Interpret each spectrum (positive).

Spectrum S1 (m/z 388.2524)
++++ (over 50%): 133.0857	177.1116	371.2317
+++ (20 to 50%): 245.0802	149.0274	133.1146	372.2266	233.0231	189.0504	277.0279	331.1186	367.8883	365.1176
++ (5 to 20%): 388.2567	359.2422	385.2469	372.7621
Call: Ion formula probably C16H38NO9+. A better scan would help confirm this. Much of the strong signal is not assigned to this ion. Elutes at 128 s.

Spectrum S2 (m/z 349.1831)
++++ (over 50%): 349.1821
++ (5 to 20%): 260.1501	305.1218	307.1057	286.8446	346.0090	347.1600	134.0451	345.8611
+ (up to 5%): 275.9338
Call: Ion formula probably C14H30NaO8+. Another ion of the same compound would help confirm this. Elutes at 127 s.

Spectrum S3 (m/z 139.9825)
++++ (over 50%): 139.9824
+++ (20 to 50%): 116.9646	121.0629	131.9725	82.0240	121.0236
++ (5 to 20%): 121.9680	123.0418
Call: Likely inorganic or metal-containing ion. A better scan would help confirm this. Elutes at 126 s.

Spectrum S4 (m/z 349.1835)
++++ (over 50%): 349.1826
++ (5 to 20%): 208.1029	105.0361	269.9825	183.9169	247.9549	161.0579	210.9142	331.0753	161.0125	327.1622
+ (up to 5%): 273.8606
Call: Ion formula probably C14H30NaO8+. Another ion of the same compound would help confirm this. Elutes at 129 s.

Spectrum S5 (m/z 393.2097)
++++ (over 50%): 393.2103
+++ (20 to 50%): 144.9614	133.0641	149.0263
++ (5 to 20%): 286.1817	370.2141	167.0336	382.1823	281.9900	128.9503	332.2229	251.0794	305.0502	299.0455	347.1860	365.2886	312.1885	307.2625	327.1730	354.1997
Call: Ion formula probably C16H34NaO9+. Another ion of the same compound would help confirm this. Much of the strong signal is not assigned to this ion. Elutes at 124 s.

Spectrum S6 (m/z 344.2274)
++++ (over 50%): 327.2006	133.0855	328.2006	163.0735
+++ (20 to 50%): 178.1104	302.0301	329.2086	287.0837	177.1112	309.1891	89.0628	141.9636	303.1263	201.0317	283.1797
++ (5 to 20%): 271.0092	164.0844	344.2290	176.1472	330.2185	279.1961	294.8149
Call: Ion formula C14H34NO8+; adduct and structure open. A better scan would help confirm this. Much of the strong signal is not assigned to this ion. Elutes at 129 s.

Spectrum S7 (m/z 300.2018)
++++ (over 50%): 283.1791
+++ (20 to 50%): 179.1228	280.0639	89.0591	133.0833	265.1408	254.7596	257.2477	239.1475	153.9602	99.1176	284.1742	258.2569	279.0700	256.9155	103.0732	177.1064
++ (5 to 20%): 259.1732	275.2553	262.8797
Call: Fragments with one fitting formula: 99.1176 C7H15+, 89.0591 C4H9O2+. Often a marker: 89.0591 (polyethylene glycol unit); isomers are possible. Elutes at 125 s.

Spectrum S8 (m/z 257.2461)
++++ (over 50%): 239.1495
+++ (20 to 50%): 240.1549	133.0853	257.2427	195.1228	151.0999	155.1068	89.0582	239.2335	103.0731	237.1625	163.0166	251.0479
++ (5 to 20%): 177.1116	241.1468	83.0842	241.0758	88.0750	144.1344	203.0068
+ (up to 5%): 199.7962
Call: Precursor loses H2O to 239.2335. Fragments with one fitting formula: 89.0582 C4H9O2+, 83.0842 C6H11+. Often a marker: 89.0582 (polyethylene glycol unit); isomers are possible. Elutes at 118 s.

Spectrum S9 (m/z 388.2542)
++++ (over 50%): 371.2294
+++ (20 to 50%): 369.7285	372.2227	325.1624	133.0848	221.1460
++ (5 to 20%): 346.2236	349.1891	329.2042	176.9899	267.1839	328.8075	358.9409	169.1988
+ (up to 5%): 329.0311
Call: Ion formula probably C16H38NO9+. A better scan would help confirm this. Elutes at 129 s.
Peaks: 133.0848 = C6H13O3+; 371.2294 = C16H35O9+; 372.2227 = C15H34NO9+

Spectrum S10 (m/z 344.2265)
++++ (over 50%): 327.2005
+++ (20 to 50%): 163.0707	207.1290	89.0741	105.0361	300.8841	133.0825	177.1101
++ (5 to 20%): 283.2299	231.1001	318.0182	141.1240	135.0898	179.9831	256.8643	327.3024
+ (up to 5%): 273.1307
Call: Ion formula probably C14H34NO8+. A better scan would help confirm this. Much of the strong signal is not assigned to this ion. Elutes at 123 s.

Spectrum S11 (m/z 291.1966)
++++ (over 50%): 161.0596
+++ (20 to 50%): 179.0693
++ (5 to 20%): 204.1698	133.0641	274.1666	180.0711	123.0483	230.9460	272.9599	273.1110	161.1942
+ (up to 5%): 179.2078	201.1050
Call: Tentatively Octinoxate, CCCCC(CC)COC(=O)C=Cc1ccc(OC)cc1 or a related isomer (C18H26O3, [M+H]+). Likely class: Cinnamic acids and derivatives. A better scan would help confirm this. Elutes at 118 s.
Ranked candidates for C18H26O3 [M+H]+: Octinoxate, CCCCC(CC)COC(=O)C=Cc1ccc(OC)cc1: 0.35; octyl 3-(4-methoxyphenyl)prop-2-enoate, CCCCCCCCOC(=O)C=Cc1ccc(OC)cc1: 0.12; 2-ethylhexyl (E)-3-[4-(hydroxymethyl)phenyl]prop-2-enoate, CCCCC(CC)COC(=O)C=Cc1ccc(CO)cc1: 0.05; 4-ethylhexyl (E)-3-(4-methoxyphenyl)prop-2-enoate, CCC(CC)CCCOC(=O)C=Cc1ccc(OC)cc1: 0.03; other: 0.45
Peaks: 133.0641 = C9H9O+; 161.0596 = C10H9O2+; 179.0693 = C10H11O3+

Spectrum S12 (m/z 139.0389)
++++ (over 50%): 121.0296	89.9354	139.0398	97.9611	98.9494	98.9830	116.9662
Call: Tentatively Salicylic acid, O=C(O)c1ccccc1O (C7H6O3, [M+H]+). Elutes at 114 s.

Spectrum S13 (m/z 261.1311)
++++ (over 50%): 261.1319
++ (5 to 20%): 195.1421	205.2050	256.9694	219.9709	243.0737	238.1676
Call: Ion formula probably C10H22NaO6+. Another ion of the same compound would help confirm this. Elutes at 115 s.

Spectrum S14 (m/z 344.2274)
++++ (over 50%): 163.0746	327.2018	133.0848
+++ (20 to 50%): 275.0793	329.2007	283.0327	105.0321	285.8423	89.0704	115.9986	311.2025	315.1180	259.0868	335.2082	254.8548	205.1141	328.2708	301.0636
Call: Ion formula probably C14H34NO8+. A better scan would help confirm this. Much of the strong signal is not assigned to this ion. Elutes at 125 s.

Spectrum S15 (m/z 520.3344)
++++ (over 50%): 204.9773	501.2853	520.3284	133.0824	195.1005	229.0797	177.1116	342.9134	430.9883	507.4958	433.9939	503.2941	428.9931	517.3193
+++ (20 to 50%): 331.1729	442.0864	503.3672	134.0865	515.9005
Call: Ion formula probably C22H50NO12+. Much of the strong signal is not assigned to this ion. Elutes at 128 s.

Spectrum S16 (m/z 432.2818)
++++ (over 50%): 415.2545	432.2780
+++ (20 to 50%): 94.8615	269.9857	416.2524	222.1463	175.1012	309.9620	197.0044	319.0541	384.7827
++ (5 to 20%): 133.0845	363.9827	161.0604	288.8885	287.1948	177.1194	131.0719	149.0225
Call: Ion formula probably C18H42NO10+. A better scan would help confirm this. Elutes at 122 s.

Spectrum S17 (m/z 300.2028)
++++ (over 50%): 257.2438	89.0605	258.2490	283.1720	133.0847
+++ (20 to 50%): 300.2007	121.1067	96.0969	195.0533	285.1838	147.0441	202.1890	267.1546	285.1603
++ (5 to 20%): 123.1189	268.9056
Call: Ion formula probably C12H30NO7+. Another ion of the same compound would help confirm this. Much of the strong signal is not assigned to this ion. Elutes at 123 s.

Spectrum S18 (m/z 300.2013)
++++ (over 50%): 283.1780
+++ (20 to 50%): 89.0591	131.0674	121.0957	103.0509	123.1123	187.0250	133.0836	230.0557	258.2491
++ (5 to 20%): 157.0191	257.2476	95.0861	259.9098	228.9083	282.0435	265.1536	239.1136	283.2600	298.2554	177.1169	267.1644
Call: Ion formula probably C12H30NO7+. A better scan would help confirm this. Much of the strong signal is not assigned to this ion. Elutes at 126 s.

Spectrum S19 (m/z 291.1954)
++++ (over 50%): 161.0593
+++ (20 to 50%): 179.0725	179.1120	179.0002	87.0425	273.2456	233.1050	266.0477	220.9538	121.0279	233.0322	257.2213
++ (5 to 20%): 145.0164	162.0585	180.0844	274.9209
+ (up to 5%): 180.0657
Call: Tentatively Octinoxate, CCCCC(CC)COC(=O)C=Cc1ccc(OC)cc1 or a related isomer (C18H26O3, [M+H]+). Much of the strong signal is not assigned to this ion. Elutes at 117 s.

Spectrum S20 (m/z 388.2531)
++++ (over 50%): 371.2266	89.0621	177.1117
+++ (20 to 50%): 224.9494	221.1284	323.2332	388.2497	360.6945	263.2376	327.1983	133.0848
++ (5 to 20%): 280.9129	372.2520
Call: [M+NH4]+ of C16H34O9, probably Octaethylene glycol, OCCOCCOCCOCCOCCOCCOCCOCCO. Elutes at 125 s.

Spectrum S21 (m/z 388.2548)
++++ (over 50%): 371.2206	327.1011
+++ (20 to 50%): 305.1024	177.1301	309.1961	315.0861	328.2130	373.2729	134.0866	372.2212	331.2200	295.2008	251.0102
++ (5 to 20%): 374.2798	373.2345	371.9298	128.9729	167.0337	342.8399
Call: Ion formula probably C16H38NO9+. A better scan would help confirm this. Much of the strong signal is not assigned to this ion. Elutes at 126 s.

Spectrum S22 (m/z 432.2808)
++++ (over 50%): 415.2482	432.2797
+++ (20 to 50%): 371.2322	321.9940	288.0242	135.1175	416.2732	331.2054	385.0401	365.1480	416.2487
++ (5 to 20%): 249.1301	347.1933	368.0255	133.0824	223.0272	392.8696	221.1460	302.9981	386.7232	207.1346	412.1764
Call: Ion formula C18H42NO10+; adduct and structure open. A better scan would help confirm this. Much of the strong signal is not assigned to this ion. Elutes at 121 s.

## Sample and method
Source given for the study: Homo sapiens
MS platform: maXis
Method: UPLC-Q-TOF maXis positive mode
Material: personal beauty product
Study: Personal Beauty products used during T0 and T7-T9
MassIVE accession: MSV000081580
